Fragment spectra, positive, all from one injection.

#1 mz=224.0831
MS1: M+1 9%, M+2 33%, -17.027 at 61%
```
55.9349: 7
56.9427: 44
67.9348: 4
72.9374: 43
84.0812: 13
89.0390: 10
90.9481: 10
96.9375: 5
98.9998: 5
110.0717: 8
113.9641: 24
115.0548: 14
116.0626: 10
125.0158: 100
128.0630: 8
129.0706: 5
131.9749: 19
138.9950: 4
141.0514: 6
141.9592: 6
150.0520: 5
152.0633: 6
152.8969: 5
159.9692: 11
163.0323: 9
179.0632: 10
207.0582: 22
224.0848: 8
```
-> Likely Norketamine, NC1(c2ccccc2Cl)CCCCC1=O (C12H14ClNO, [M+H]+). Likely class: Benzene and substituted derivatives. RT = 969 s Collision energy 53.
Candidates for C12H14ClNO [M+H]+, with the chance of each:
  Norketamine, NC1(c2ccccc2Cl)CCCCC1=O 0.80
  other 0.20
Peaks:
  m/z 84.0812 C5H10N+
  m/z 89.0390 C7H5+
  m/z 98.9998 C5H4Cl+
  m/z 115.0548 C9H7+
  m/z 116.0626 C9H8+•
  m/z 125.0158 C7H6Cl+ chlorobenzyl
  m/z 129.0706 C10H9+
  m/z 138.9950 C7H4ClO+
  m/z 163.0323 C10H8Cl+
  m/z 179.0632 C11H12Cl+
  m/z 207.0582 C12H12ClO+
  m/z 224.0848 C12H15ClNO+ precursor

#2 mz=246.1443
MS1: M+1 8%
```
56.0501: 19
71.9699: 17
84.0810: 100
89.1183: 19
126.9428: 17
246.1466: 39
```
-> Tentative composition C10H20N3O4+. Likely class: Carboxylic acids and derivatives. RT = 943 s Collision energy 53.
Peaks:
  m/z 56.0501 C3H6N+
  m/z 84.0810 C5H10N+
  m/z 246.1466 C10H20N3O4+ precursor

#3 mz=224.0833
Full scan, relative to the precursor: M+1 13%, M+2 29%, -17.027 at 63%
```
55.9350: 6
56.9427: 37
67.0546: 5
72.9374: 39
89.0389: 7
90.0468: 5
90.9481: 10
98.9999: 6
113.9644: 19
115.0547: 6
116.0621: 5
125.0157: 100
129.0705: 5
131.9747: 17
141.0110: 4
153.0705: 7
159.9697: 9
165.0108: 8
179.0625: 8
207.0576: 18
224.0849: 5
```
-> Composition C12H15ClNO+; not identified further. Some main peaks are unassigned, so the spectrum may be mixed. RT = 739 s Collision energy 53.

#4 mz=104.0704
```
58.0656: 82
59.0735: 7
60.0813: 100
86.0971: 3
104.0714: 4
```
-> C4H10NO2+; most likely C4H9NO2 as [M+H]+. No structure assigned. The spectrum may be mixed. RT = 995 s Collision energy 53.
Peaks:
  m/z 58.0656 C3H8N+
  m/z 60.0813 C3H10N+
  m/z 104.0714 C4H10NO2+ precursor

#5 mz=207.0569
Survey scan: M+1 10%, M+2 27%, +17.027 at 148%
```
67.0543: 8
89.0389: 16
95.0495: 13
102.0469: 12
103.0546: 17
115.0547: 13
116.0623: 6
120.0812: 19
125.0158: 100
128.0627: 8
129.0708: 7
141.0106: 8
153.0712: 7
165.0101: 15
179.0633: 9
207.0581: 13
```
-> Mass differences fit C3H6 to 165.0101. Tentative formulas, best first: C12H12ClO+ (81% of fragment height). If C12H12ClO+: peaks explained: 179.0633 C11H12Cl+, 165.0101 C9H6ClO+, 153.0712 C12H9+, 141.0106 C7H6ClO+, 129.0708 C10H9+, 125.0158 C7H6Cl+, 115.0547 C9H7+, 103.0546 C8H7+, 95.0495 C6H7O+, 89.0389 C7H5+, 67.0543 C5H7+. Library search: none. RT = 745 s Collision energy 53.

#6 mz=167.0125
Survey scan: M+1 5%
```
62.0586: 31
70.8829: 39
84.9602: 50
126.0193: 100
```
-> Likely inorganic or metal-containing ion. This scan alone may not settle the call. RT = 1032 s Collision energy 53.

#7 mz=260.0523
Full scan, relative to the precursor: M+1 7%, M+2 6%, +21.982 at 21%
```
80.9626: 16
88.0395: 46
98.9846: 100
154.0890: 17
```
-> Tentatively glycero-3-phosphoserine, NC(COP(=O)(O)OCC(O)CO)C(=O)O (C6H14NO8P, [M+H]+). RT = 825 s Collision energy 53.
Candidates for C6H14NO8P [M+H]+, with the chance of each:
  glycero-3-phosphoserine, NC(COP(=O)(O)OCC(O)CO)C(=O)O 0.69
  NC(COP(=O)(O)OC(CO)CO)C(=O)O 0.09
  other 0.22
Peaks:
  m/z 88.0395 C3H6NO2+
  m/z 98.9846 H4O4P+

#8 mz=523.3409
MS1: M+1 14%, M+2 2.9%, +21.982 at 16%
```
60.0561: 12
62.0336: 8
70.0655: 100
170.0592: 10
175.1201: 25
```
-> Tentative formulas, best first: C27H48N4O4P+ (88% of fragment height). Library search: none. RT = 989 s Collision energy 53.

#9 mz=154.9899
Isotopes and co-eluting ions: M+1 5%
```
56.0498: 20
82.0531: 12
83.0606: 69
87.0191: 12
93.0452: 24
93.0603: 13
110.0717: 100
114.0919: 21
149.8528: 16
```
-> No formula scored well. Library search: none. RT = 976 s Collision energy 53.

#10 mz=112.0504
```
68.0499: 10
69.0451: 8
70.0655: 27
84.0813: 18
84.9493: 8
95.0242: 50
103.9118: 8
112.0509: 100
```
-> [M+H]+ of C4H5N3O; a weak lead is Cytosine, N=c1ccnc(O)[nH]1 or something close to it. RT = 996 s Collision energy 53.

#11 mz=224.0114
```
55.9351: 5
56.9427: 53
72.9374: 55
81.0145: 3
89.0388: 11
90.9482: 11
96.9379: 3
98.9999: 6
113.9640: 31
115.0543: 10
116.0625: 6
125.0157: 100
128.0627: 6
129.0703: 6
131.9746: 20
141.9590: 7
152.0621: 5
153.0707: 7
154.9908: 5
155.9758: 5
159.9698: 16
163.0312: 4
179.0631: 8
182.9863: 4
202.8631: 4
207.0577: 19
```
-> No formula scored well. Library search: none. The spectrum may be mixed. RT = 857 s Collision energy 53.

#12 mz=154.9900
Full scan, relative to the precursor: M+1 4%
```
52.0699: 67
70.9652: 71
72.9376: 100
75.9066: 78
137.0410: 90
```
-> Likely inorganic or metal-containing ion. RT = 877 s Collision energy 53.

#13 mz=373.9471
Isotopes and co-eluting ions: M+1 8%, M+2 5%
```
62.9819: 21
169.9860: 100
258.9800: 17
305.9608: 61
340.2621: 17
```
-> Likely inorganic or metal-containing ion. RT = 676 s Collision energy 53.

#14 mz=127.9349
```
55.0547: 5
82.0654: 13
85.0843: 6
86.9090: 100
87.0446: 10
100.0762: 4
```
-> No formula scored well. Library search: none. RT = 628 s Collision energy 53.

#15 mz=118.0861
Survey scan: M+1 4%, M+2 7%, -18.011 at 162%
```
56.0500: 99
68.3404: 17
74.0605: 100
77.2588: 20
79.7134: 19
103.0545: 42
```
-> Composition C5H12NO2+; not identified further. RT = 864 s Collision energy 53.
Peaks:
  m/z 56.0500 C3H6N+
  m/z 74.0605 C3H8NO+

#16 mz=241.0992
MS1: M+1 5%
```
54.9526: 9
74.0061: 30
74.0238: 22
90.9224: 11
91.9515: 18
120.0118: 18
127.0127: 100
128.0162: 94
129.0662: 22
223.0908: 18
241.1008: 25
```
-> Mass differences fit H2O to 223.0908. No formula scored well. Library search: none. RT = 913 s Collision energy 53.

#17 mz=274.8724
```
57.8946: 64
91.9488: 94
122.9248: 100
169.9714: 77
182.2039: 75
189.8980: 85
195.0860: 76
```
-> Likely inorganic or metal-containing ion. RT = 645 s Collision energy 53.

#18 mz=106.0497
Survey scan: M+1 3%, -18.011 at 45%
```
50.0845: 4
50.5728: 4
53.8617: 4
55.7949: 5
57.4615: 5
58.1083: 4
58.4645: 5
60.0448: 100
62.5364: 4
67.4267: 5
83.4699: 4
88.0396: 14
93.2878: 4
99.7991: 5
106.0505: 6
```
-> Best structure, with high confidence: SERINE, NC(CO)C(=O)O (C3H7NO3, [M+H]+). RT = 752 s Collision energy 53.
Candidates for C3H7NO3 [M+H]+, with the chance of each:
  SERINE, NC(CO)C(=O)O 0.92
  other 0.08
Peaks:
  m/z 60.0448 C2H6NO+
  m/z 88.0396 C3H6NO2+
  m/z 106.0505 C3H8NO3+ precursor

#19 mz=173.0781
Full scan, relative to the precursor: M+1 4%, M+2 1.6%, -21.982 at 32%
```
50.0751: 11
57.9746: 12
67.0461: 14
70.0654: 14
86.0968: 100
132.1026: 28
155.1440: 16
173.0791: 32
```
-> No formula scored well. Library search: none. RT = 752 s Collision energy 53.

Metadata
Organism or sample type: Rattus norvegicus
Instrument: Thermo Q Exactive Orbitrap
Material: serum
Treatment: fluoxetine
Time: 3 weeks treatment
Health: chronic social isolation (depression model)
Dose: 15 mg/kg/day
This injection: group: Chronic social isolation
Title: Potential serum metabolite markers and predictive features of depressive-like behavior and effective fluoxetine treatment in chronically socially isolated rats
